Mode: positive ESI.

Scan(spectrum_id="S1", precursor_mz=73.0648, z="1+", masses=np.array([53.0025, 53.0389, 55.0546, 55.9348, 60.9580, 73.0649]), heights=np.array([3.0, 2.9, 100.0, 2.2, 6.3, 16.7]), annotation=["", "", "C4H7+ (H2O lost)", "", "", "C4H9O+ (precursor)"])
-> Ion C4H9O+, likely [M+H]+ of C4H8O; structure open. Confidence 0.95. Retention time: 118 s.
Structure candidates for C4H8O [M+H]+, most likely first: 34% Tetrahydrofuran, C1CCOC1 | 8% Butanone, CCC(C)=O | 6% 2-methylpropanal, CC(C)C=O | 3% Cyclobutanol, OC1CCC1 | 49% other

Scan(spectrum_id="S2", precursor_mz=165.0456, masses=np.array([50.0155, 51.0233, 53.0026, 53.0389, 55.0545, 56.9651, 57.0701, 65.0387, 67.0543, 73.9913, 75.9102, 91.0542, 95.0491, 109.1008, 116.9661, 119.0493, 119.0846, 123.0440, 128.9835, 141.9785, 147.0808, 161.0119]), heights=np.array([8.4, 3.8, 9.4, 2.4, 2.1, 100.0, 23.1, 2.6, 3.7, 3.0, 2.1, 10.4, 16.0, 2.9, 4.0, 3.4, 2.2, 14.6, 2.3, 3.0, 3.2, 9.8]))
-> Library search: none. Formula: undetermined. Small ions: 91.0542 C7H7+. Retention time: 118 s.

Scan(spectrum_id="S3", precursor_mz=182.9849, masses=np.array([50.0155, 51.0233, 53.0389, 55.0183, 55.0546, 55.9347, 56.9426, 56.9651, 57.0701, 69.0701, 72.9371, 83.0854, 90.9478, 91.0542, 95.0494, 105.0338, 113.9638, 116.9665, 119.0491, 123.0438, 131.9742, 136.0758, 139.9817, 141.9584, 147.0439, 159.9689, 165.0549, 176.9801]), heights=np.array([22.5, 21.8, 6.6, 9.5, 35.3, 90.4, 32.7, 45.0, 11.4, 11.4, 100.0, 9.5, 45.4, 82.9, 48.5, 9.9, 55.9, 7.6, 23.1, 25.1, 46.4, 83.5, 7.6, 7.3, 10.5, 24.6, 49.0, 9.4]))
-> Likely inorganic or metal-containing ion. A better scan would help confirm this. Confidence 0.78. Retention time: 119 s.

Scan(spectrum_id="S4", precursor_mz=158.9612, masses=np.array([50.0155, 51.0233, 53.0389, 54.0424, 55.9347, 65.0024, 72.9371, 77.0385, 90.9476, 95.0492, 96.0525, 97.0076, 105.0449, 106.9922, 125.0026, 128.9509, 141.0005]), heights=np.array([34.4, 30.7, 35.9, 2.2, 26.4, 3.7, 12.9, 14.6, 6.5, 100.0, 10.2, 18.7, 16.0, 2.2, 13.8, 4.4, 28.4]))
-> Likely iron adduct ion: FeC3H5NO3+. A better scan would help confirm this. Confidence 0.95. Retention time: 120 s.

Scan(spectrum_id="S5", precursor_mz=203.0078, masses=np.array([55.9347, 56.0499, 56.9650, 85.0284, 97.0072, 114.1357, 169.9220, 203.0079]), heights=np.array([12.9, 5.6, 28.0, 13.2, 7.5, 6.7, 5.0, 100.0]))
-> Likely inorganic or metal-containing ion. Confidence 0.80. Retention time: 120 s.

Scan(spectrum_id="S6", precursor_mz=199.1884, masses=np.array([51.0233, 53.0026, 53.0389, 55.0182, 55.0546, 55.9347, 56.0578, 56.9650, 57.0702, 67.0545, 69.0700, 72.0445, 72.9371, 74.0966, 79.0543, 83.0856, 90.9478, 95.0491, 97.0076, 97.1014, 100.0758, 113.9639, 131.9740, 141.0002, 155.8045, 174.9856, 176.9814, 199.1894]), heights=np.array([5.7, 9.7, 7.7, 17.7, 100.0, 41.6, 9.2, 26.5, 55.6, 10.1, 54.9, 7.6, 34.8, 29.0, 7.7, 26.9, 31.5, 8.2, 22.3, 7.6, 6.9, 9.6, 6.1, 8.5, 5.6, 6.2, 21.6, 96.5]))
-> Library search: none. Formula: undetermined. Small ions: 74.0966 C4H12N+. Retention time: 120 s.

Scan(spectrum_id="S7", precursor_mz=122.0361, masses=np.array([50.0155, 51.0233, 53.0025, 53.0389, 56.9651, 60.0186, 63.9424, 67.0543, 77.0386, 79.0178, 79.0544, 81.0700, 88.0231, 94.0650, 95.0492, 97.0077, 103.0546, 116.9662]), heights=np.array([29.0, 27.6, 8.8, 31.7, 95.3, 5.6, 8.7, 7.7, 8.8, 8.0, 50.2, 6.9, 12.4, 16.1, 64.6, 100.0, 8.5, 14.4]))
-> Ion formula probably C5H9KN+. Another ion of the same compound would help confirm this. Some main peaks are unassigned, so the spectrum may be mixed. Retention time: 121 s.

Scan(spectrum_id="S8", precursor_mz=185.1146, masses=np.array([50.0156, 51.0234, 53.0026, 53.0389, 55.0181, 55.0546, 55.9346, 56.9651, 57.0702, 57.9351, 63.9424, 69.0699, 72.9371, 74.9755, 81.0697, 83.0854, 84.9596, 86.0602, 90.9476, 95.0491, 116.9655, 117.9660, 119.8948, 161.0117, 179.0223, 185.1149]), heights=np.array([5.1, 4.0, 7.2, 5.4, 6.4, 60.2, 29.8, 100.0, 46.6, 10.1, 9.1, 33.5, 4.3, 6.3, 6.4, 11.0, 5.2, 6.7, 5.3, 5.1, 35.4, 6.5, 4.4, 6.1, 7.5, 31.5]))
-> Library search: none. Formula: undetermined. Small ions: 57.0702 C4H9+. Retention time: 121 s.

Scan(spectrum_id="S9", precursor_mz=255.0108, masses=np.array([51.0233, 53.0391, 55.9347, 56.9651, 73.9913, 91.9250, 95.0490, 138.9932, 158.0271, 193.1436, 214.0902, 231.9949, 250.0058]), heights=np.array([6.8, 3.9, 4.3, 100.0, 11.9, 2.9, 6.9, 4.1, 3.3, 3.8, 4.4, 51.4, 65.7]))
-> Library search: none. Formula: undetermined. Small ions: 51.0233 C4H3+. Retention time: 122 s.

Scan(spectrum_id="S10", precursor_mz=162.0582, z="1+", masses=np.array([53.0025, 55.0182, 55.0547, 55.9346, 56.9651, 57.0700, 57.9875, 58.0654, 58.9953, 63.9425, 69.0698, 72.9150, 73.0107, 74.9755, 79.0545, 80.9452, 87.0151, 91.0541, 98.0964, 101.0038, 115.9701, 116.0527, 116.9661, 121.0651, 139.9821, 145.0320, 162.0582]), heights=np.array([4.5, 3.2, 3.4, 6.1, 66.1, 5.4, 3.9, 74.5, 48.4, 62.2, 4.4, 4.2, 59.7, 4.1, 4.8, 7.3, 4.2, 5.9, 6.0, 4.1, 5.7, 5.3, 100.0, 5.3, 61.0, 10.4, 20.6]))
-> Ion C6H12NO2S+, likely [M+H]+ of C6H11NO2S; structure open. Some main peaks are unassigned, so the spectrum may be mixed. Retention time: 122 s.

Scan(spectrum_id="S11", precursor_mz=263.1751, z="1+", masses=np.array([53.0025, 55.0546, 55.9348, 56.9651, 83.0855, 138.0549, 161.0727, 220.1335, 258.8163, 263.1755]), heights=np.array([2.9, 27.0, 3.7, 2.5, 20.4, 100.0, 3.2, 40.8, 3.0, 83.5]), annotation=["", "C4H7+", "", "", "C6H11+", "C7H8NO2+", "", "C13H18NO2+ (C2H5N lost)", "", "C15H23N2O2+ (precursor)"])
-> Ion formula probably C15H23N2O2+. Confidence 0.61. Retention time: 122 s.
Structure candidates for C15H22N2O2 [M+H]+, most likely first: 10% 4-(2-aminoethoxy)-N-cyclohexylbenzamide, NCCOc1ccc(C(=O)NC2CCCCC2)cc1 | 90% other

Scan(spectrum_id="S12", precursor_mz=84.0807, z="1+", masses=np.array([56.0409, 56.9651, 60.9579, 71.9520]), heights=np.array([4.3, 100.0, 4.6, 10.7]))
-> Likely inorganic or metal-containing ion. Confidence 0.80. Retention time: 123 s.

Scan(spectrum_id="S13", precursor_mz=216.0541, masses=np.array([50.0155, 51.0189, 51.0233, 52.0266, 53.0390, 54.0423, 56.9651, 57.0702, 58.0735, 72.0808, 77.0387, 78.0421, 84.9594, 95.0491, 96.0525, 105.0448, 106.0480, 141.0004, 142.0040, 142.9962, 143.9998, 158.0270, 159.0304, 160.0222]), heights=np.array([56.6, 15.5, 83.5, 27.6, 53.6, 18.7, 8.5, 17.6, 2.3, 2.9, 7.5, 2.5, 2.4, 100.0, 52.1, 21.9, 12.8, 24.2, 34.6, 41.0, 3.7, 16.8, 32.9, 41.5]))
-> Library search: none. Formula: undetermined. Small ions: 105.0448 C6H5N2+, 95.0491 C6H7O+, 77.0387 C6H5+, 57.0702 C4H9+, 53.0390 C4H5+, 51.0233 C4H3+. Retention time: 124 s.

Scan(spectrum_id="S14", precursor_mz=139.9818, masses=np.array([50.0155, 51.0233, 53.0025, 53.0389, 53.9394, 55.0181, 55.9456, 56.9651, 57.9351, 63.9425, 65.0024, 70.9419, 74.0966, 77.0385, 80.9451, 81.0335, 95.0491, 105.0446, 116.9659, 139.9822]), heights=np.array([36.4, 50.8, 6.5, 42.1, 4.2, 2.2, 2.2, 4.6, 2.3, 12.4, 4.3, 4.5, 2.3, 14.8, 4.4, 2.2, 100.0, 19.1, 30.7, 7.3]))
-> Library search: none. Formula: undetermined. Retention time: 125 s.

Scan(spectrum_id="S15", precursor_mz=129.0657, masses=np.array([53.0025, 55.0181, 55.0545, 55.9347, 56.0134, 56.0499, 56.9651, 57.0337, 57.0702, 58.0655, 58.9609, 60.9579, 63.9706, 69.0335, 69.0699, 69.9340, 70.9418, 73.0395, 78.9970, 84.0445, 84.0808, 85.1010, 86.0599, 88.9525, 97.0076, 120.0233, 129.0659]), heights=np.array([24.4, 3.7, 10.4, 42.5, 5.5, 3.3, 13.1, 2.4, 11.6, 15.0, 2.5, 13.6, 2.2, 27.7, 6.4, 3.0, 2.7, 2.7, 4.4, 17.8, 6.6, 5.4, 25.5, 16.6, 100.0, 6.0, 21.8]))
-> The ion is C5H9N2O2+. Some main peaks are unassigned, so the spectrum may be mixed. Retention time: 125 s.

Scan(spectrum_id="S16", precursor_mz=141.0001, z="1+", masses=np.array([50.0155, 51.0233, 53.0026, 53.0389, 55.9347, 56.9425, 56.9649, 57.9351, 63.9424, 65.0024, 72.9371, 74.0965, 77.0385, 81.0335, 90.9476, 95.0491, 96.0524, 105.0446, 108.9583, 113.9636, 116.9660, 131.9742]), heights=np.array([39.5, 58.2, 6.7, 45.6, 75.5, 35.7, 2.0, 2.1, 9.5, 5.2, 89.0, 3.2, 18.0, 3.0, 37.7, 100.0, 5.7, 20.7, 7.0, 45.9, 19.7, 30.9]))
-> The ion is C6H5O2S+. May be an in-source fragment. Some main peaks are unassigned, so the spectrum may be mixed. Retention time: 126 s.

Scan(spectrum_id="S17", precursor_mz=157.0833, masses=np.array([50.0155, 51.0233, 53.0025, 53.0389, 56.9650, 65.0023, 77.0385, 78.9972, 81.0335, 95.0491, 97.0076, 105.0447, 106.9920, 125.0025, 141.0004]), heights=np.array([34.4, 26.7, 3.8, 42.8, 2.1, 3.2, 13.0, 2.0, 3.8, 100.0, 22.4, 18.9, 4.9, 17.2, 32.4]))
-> Ion formula probably C6H14NaO3+. The call may need more than this one scan. Retention time: 126 s.

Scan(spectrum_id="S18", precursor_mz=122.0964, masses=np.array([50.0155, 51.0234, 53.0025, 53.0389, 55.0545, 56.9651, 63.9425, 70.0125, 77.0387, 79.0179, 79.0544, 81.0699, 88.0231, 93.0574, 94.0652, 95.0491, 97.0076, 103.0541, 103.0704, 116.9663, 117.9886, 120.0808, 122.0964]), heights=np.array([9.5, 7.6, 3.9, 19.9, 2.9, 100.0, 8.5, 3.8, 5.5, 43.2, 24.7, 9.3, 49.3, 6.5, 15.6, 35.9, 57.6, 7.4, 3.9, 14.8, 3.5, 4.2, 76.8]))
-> The ion is C8H12N+. A better scan would help confirm this. Some main peaks are unassigned, so the spectrum may be mixed. Retention time: 127 s.

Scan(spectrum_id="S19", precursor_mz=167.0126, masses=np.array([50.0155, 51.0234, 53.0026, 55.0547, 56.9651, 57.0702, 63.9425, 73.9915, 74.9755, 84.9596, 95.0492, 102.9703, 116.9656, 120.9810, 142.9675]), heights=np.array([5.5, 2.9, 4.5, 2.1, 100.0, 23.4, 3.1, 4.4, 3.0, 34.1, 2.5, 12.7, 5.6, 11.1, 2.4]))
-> Likely inorganic or metal-containing ion. Confidence 0.80. Retention time: 128 s.

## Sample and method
Species: Homo sapiens
Mass spectrometer: Q Exactive
Study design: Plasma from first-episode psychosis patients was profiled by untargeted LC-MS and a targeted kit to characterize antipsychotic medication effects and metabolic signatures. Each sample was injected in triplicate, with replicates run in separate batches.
Clinical group: first episode psychosis
Material: plasma
Data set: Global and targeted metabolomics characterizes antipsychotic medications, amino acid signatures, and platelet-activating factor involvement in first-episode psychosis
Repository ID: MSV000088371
